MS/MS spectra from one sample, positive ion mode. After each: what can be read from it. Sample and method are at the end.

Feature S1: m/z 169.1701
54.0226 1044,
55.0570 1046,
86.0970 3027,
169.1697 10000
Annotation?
[M+H]+ of C10H20N2; best candidate, uncertain: 4-Piperidinopiperidine, C1CCN(C2CCNCC2)CC1. Likely class: Piperidines. Estimated probability 0.65. The spectrum may be mixed. Eluted at 2.8 min.
Structure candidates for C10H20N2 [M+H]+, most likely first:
0.65 4-Piperidinopiperidine, C1CCN(C2CCNCC2)CC1
0.35 not listed
Assigned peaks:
m/z 169.1697 C10H21N2+ precursor
m/z 86.0970 C5H12N+

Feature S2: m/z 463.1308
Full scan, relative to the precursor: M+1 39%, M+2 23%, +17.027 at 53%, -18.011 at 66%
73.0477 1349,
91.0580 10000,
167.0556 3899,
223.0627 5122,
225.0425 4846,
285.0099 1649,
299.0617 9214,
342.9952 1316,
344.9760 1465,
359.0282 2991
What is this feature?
Best ion formula, uncertain: C23H22F3N2O3S+. Likely class: Organooxygen compounds. Estimated probability 0.90. Eluted at 2.8 min.
Assigned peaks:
m/z 299.0617 C16H13NO3S+•
m/z 223.0627 C14H9NO2+•
m/z 91.0580 C4H11S+

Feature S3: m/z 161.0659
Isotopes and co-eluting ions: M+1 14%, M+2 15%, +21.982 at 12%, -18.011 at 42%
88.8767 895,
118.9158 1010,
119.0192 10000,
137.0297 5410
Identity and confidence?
Probably not a sample metabolite as such: magnesium adduct ion, MgC5H13O4+. This scan alone may not settle the call. Estimated probability 0.79. Eluted at 2.8 min.

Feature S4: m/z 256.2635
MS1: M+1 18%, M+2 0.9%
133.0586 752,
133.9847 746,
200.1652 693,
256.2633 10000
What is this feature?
Best ion formula, uncertain: C16H34NO+. Eluted at 2.8 min.

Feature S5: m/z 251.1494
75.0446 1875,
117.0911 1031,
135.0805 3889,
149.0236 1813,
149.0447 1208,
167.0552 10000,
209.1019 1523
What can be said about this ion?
Unassigned. The spectrum may be mixed. Eluted at 2.8 min.

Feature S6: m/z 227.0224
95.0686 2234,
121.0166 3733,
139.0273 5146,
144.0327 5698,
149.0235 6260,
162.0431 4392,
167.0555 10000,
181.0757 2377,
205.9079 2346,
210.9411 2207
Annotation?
Reads as siloxane background ion. Estimated probability 0.95. The spectrum may be mixed. Eluted at 2.9 min.

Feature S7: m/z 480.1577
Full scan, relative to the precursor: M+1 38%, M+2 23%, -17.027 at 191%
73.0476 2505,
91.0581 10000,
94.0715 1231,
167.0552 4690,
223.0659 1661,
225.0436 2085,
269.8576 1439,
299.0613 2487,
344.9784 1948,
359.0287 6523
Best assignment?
Reads as siloxane background ion. Estimated probability 0.95. Eluted at 2.9 min.

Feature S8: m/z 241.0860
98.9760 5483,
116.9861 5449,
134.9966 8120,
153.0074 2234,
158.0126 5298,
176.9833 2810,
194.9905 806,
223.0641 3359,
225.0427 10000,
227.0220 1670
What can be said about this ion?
Probably not a sample metabolite as such: calcium adduct ion, CaC9H17N2O3+. Estimated probability 0.76. The spectrum may be mixed. Eluted at 2.8 min.

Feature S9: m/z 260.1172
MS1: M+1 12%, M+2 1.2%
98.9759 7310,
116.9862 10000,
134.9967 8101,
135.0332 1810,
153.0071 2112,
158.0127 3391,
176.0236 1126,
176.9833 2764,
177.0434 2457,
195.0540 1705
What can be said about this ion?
Probably not a sample metabolite as such: calcium adduct ion, CaC10H22NO4+. Estimated probability 0.93. Eluted at 2.9 min.

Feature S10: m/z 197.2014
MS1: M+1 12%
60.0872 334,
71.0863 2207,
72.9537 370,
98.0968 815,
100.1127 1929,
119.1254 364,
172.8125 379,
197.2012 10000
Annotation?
Best ion formula, uncertain: C12H25N2+. Estimated probability 0.81. Eluted at 2.8 min.
Assigned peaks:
m/z 197.2012 C12H25N2+ precursor
m/z 100.1127 C6H14N+
m/z 98.0968 C6H12N+
m/z 71.0863 C5H11+

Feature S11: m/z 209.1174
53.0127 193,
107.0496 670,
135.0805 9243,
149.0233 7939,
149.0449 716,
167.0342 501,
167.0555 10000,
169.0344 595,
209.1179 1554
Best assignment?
The ion is C12H17O3+. May be an in-source fragment. Much of the strong signal is not assigned to this ion. The spectrum may be mixed. Eluted at 2.8 min.

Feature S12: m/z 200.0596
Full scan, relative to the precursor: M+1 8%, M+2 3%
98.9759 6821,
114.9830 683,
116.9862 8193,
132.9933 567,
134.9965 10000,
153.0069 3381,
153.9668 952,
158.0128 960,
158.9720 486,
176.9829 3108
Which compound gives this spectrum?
Probably not a sample metabolite as such: calcium adduct ion, CaC8H13N2Na+. Estimated probability 0.68. Eluted at 2.9 min.

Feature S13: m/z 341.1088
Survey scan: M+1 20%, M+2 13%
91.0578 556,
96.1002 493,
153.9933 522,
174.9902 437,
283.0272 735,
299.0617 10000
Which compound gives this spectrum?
Reads as siloxane background ion. Estimated probability 0.95. Eluted at 2.7 min.

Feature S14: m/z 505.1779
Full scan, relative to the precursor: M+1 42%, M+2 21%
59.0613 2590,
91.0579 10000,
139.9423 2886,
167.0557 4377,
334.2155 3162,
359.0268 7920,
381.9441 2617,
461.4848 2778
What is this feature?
Reads as siloxane background ion. Estimated probability 0.95. Eluted at 2.9 min.

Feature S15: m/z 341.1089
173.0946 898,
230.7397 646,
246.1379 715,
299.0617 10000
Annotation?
Reads as siloxane background ion. This scan alone may not settle the call. Estimated probability 0.93. Eluted at 2.9 min.

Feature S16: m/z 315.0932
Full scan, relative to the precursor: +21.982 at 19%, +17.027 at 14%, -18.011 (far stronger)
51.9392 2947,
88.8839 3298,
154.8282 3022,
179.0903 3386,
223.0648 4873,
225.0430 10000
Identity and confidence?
Reads as siloxane background ion. This scan alone may not settle the call. Estimated probability 0.93. Eluted at 2.8 min.

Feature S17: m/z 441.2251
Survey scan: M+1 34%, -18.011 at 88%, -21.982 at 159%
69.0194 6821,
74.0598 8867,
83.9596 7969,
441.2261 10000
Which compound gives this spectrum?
The ion is C24H34NaO6+. This ion alone may not settle the call. Much of the strong signal is not assigned to this ion. Eluted at 2.9 min.

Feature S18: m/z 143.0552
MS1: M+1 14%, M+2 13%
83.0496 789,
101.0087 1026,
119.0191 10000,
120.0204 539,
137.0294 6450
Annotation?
Probably not a sample metabolite as such: magnesium adduct ion, MgC5H11O3+. Estimated probability 0.75. Eluted at 2.8 min.

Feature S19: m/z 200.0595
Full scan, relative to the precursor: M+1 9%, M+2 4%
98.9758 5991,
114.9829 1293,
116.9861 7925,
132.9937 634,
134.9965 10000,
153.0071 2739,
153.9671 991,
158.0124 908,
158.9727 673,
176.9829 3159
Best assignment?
Probably not a sample metabolite as such: calcium adduct ion, CaC8H13N2Na+. Estimated probability 0.68. Eluted at 2.7 min.

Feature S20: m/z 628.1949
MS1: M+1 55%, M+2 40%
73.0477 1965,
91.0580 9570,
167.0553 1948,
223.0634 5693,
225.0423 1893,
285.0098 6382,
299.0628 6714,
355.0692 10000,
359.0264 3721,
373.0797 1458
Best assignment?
Reads as siloxane background ion. Estimated probability 0.95. Eluted at 2.8 min.

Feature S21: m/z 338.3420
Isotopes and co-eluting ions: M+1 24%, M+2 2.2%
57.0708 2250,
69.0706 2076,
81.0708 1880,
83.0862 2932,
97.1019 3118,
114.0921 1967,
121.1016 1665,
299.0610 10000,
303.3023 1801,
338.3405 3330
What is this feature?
The ion is C22H44NO+. Likely class: Fatty Acyls. Estimated probability 0.98. Eluted at 2.9 min.
Assigned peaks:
m/z 338.3405 C22H44NO+ precursor
m/z 121.1016 C9H13+
m/z 114.0921 C6H12NO+
m/z 97.1019 C7H13+
m/z 83.0862 C6H11+
m/z 81.0708 C6H9+
m/z 69.0706 C5H9+
m/z 57.0708 C4H9+

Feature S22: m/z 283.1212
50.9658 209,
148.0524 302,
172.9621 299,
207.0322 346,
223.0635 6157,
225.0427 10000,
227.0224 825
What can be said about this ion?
Reads as siloxane background ion. Estimated probability 0.95. Eluted at 2.8 min.

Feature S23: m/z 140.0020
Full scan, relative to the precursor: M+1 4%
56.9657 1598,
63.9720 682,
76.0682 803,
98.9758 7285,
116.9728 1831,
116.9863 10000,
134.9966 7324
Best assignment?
Reads as inorganic or metal-containing ion. Estimated probability 0.80. Eluted at 2.9 min.

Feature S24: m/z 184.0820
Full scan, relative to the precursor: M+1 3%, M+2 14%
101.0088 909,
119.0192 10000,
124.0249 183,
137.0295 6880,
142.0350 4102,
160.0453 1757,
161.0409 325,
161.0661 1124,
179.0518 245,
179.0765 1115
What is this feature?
Probably not a sample metabolite as such: magnesium adduct ion, MgC7H14NO3+. Estimated probability 0.67. Eluted at 2.8 min.

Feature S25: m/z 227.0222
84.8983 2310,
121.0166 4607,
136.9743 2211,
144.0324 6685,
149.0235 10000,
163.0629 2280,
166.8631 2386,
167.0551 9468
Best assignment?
Reads as siloxane background ion. Estimated probability 0.95. The spectrum may be mixed. Eluted at 2.7 min.

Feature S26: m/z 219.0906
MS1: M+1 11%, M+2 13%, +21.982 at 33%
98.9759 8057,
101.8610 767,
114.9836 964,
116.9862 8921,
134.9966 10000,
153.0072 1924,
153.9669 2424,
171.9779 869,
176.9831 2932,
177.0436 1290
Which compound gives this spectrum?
Probably not a sample metabolite as such: calcium adduct ion, CaC8H19O4+. Estimated probability 0.91. Eluted at 2.8 min.

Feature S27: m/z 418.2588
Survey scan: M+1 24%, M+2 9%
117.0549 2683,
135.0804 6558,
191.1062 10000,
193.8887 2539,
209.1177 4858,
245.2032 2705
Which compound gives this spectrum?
C24H36NO5+; most likely C24H32O5 as [M+NH4]+. No structure assigned. Eluted at 2.8 min.

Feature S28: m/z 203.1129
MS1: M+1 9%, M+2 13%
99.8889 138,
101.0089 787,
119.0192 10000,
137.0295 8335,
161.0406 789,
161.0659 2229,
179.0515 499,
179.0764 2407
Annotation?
Probably not a sample metabolite as such: magnesium adduct ion, MgC8H19O4+. Estimated probability 0.80. Eluted at 2.8 min.

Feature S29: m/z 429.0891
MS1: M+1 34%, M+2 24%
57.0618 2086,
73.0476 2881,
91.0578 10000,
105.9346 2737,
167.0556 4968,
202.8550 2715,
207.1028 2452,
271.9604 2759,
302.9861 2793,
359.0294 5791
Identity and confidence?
Reads as siloxane background ion. Estimated probability 0.95. Eluted at 2.8 min.

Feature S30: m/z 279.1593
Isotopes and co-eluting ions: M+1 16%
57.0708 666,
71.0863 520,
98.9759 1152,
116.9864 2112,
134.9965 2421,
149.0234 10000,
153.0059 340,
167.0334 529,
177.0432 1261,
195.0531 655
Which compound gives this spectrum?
[M+H]+ of C16H22O4; best candidate, uncertain: MEHP, CCCCC(CC)COC(=O)c1ccccc1C(=O)O. Likely class: Benzene and substituted derivatives. Estimated probability 0.55. Eluted at 2.8 min.
Structure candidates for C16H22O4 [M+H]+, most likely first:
0.55 MEHP, CCCCC(CC)COC(=O)c1ccccc1C(=O)O
0.08 Dibutyl phthalate, CCCCOC(=O)c1ccccc1C(=O)OCCCC
0.06 Octyl hydrogen phthalate, CCCCCCCCOC(=O)c1ccccc1C(=O)O
0.04 Diisobutyl phthalate, CC(C)COC(=O)c1ccccc1C(=O)OCC(C)C
0.27 not listed
Assigned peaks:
m/z 149.0234 C8H5O3+
m/z 71.0863 C5H11+
m/z 57.0708 C4H9+

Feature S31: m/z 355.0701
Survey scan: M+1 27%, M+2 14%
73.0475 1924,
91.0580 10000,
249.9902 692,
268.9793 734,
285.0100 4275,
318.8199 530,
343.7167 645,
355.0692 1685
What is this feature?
Reads as siloxane background ion. Estimated probability 0.95. Eluted at 2.8 min.

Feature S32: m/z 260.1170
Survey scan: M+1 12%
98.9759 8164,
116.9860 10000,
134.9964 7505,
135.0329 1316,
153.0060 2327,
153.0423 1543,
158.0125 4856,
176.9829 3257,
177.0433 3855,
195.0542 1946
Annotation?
Probably not a sample metabolite as such: calcium adduct ion, CaC10H22NO4+. Estimated probability 0.93. Eluted at 2.7 min.

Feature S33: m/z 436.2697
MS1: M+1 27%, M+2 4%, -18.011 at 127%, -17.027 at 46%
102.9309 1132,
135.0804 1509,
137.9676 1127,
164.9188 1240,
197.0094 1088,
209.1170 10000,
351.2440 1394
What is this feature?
Best ion formula, uncertain: C24H38NO6+. Estimated probability 0.63. Eluted at 2.8 min.
Assigned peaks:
m/z 209.1170 C12H17O3+
m/z 197.0094 C8H5O6+
m/z 135.0804 C9H11O+

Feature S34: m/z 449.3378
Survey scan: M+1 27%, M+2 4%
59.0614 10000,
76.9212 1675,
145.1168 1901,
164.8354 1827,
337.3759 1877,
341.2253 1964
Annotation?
Best ion formula, uncertain: C26H45N2O4+. Estimated probability 0.51. Eluted at 2.9 min.
Assigned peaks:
m/z 59.0614 C2H7N2+

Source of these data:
Source: Homo sapiens
MS platform: Thermo Scientific Q Exactive Orbitrap
Clinical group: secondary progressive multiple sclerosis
Time: run-in start (before transplantation)
Treatment: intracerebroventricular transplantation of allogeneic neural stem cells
Material: cerebrospinal fluid
Method: lipidomics positive mode
Run details: time group: START
Study: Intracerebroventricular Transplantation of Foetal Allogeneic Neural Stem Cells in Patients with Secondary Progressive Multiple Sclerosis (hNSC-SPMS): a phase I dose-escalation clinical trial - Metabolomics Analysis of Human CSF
